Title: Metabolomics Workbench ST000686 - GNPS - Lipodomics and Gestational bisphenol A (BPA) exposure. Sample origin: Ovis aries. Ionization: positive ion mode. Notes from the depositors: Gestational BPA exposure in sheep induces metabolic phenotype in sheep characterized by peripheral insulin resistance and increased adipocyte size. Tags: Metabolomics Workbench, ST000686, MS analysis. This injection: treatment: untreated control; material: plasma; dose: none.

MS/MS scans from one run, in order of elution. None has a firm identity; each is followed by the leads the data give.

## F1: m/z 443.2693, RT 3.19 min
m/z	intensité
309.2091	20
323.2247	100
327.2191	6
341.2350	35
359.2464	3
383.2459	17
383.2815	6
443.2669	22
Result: Precursor loses C2H4O2 to 383.2459. Ranked ion formulas (unconfirmed): C29H35N2O2+ (90% of fragment height); C20H45O6P2+ (97% of fragment height). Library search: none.

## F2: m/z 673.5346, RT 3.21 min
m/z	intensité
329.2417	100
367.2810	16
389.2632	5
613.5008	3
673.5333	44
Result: Ranked ion formulas (unconfirmed): C37H73N2O8+ (100% of fragment height). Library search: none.

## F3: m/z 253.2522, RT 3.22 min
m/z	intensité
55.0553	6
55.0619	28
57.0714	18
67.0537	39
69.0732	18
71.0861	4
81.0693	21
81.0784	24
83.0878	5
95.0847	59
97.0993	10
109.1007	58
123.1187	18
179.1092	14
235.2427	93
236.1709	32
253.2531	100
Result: Best ion formula, uncertain: C17H33O+. This scan alone may not settle the call. Confidence 0.80.
Possible structures for C17H32O [M+H]+ (probability): heptadec-10-en-2-one, CCCCCCC=CCCCCCCCC(C)=O 0.09 | 2-[(Z)-dec-2-enyl]-3-pentyloxirane, CCCCCCCC=CCC1OC1CCCCC 0.04 | 15-Methylhexadec-10-en-2-one, CC(=O)CCCCCCCC=CCCCC(C)C 0.03 | other 0.84

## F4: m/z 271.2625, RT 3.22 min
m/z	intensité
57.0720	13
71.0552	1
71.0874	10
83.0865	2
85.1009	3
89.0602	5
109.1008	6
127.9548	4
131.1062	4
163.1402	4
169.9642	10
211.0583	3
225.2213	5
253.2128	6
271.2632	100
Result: Precursor loses C2H6O to 225.2213. Likely formula C17H34O2 ([M+H]+, ion C17H35O2+).

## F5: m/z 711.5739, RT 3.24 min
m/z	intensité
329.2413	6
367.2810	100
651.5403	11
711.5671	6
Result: A weak lead: MG 17:0, C20H40O4, [2M+Na]+. This ion alone may not settle the call. Confidence 0.58.

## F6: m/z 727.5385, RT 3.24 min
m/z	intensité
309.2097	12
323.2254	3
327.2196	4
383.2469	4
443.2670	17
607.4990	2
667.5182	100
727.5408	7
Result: Precursor loses C2H4O2 to 667.5182. Ranked ion formulas (unconfirmed): C40H76N2O7P+ (100% of fragment height). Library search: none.

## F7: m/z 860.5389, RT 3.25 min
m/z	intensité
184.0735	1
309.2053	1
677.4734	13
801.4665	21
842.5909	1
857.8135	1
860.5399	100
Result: Precursor loses C3H9N to 801.4665. Likely the lipid PC 38:6;O2 (C46H80NO10P, [M+Na]+). Confidence 0.74.

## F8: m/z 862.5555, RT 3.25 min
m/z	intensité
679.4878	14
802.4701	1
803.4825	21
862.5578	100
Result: Precursor loses C3H9N to 803.4825. Likely formula C46H82NO10P ([M+Na]+, ion C46H82NNaO10P+). Confidence 0.78.
